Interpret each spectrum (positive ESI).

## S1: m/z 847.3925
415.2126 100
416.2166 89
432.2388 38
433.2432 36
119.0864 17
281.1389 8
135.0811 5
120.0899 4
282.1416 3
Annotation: Small ions: 135.0811 C9H11O+, 119.0864 C9H11+. No confident formula. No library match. Retention 0.7 min.

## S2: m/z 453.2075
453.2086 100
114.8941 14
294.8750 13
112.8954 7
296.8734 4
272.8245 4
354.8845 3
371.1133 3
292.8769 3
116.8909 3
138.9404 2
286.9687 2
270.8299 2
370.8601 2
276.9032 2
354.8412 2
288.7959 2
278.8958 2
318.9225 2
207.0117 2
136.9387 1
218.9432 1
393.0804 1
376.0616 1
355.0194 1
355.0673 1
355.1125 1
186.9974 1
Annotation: Ion formula probably C24H31F2O6+. Retention 0.4 min.

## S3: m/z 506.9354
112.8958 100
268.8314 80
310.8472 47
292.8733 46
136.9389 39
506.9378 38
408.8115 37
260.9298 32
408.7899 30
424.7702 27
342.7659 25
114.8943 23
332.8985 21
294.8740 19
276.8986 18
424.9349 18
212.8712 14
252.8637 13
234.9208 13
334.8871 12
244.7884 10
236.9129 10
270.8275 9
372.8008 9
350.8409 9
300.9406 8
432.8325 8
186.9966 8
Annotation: Likely inorganic or metal-containing ion. Retention 0.4 min.

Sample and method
Organism or sample type: Homo sapiens
Run details: clinical group: control; material: plasma
Title: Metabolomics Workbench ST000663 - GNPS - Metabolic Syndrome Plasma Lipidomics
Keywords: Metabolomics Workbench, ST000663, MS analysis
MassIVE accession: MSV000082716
